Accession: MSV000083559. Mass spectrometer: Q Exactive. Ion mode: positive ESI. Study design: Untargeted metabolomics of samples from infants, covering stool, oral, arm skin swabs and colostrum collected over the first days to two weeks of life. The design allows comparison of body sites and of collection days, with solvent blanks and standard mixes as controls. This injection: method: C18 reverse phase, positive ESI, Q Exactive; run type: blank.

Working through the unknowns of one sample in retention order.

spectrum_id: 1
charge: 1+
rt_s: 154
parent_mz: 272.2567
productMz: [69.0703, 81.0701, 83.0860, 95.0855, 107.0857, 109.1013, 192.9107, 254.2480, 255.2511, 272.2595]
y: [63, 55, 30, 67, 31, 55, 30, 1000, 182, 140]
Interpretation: C16H34NO2+; most likely C16H33NO2 as [M+H]+. No structure assigned. Confidence 0.88.
Peak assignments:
- 69.0703 C5H9+
- 81.0701 C6H9+
- 95.0855 C7H11+
- 109.1013 C8H13+
- 254.2480 C16H32NO+
- 272.2595 C16H34NO2+ precursor

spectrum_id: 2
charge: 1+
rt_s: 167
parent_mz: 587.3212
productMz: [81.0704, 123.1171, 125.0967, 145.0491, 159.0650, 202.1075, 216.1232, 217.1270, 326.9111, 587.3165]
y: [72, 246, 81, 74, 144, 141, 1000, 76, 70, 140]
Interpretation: Low-mass fragments fit 125.0967 C8H13O+, 123.1171 C9H15+, 81.0704 C6H9+.

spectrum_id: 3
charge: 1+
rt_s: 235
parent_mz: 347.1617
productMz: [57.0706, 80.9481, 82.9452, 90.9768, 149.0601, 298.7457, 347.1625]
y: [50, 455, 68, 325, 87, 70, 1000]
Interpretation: Best ion formula, uncertain: C18H28KO4+. Another ion of the same compound would help confirm this.

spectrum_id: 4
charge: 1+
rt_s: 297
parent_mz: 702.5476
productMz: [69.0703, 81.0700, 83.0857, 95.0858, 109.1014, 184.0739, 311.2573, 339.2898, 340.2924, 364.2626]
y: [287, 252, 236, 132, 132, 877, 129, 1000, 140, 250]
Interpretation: Likely the lipid PE O-34:2 (C39H76NO7P, [M+H]+). Confidence 0.88.
Peak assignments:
- 69.0703 C5H9+
- 81.0700 C6H9+
- 83.0857 C6H11+
- 95.0858 C7H11+
- 109.1014 C8H13+
- 184.0739 C5H15NO4P+
- 311.2573 C19H35O3+
- 339.2898 C21H39O3+

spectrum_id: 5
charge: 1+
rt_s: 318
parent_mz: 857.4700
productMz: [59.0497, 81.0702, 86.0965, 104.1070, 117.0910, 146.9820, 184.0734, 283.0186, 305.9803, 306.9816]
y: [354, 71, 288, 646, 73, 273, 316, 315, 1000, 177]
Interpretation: Low-mass fragments fit 104.1070 C5H14NO+, 86.0965 C5H12N+, 81.0702 C6H9+, 59.0497 C3H7O+.

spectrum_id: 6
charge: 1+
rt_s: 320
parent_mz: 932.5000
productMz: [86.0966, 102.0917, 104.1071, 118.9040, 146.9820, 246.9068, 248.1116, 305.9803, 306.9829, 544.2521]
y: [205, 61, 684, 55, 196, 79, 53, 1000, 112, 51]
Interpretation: Low-mass fragments fit 104.1071 C5H14NO+, 102.0917 C5H12NO+, 86.0966 C5H12N+.

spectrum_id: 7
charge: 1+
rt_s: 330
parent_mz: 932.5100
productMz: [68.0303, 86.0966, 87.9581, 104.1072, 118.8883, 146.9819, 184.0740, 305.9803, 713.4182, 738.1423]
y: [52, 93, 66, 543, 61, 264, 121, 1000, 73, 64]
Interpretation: Low-mass fragments fit 104.1072 C5H14NO+, 86.0966 C5H12N+.

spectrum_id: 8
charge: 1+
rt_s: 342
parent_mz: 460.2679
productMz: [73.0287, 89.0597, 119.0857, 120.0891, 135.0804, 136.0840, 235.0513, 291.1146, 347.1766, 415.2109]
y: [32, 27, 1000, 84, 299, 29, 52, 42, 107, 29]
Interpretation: Low-mass fragments fit 119.0857 C9H11+. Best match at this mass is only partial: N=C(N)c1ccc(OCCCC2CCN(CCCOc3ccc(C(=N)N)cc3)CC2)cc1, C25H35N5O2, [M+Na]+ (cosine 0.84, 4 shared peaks).

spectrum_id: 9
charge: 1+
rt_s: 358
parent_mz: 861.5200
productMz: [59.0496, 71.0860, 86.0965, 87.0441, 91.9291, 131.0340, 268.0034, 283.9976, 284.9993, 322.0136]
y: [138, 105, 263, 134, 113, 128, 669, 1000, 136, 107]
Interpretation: Low-mass fragments fit 87.0441 C4H7O2+, 86.0965 C5H12N+, 71.0860 C5H11+, 59.0496 C3H7O+.

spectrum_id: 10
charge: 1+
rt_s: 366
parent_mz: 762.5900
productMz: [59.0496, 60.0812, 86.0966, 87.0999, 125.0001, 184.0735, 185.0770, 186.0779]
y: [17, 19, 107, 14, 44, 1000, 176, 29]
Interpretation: Likely the lipid PC 34:1 (C42H82NO8P, [M+H]+). What was isolated is the M+2 isotope of that ion. Confidence 0.86.

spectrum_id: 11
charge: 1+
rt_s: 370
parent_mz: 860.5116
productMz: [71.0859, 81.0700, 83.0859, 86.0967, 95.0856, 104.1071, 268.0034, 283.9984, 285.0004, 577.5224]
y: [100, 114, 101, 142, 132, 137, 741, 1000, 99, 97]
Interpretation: Low-mass fragments fit 104.1071 C5H14NO+, 95.0856 C7H11+, 86.0967 C5H12N+, 83.0859 C6H11+, 81.0700 C6H9+, 71.0859 C5H11+.

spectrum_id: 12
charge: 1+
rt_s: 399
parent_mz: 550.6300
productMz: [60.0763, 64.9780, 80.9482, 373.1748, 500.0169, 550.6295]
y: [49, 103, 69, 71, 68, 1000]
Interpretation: Best ion formula, uncertain: C38H80N+.

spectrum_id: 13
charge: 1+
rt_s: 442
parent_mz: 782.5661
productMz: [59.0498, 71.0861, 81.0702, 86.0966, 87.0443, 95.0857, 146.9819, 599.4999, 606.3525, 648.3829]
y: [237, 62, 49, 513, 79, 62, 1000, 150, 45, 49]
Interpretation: A weak lead: PC 34:1, C42H82NO8P, [M+Na]+. Confidence 0.56.
Peak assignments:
- 59.0498 C3H7O+
- 71.0861 C5H11+
- 81.0702 C6H9+
- 86.0966 C5H12N+
- 87.0443 C4H7O2+
- 95.0857 C7H11+
- 146.9819 C2H5NaO4P+
- 599.4999 C37H68NaO4+
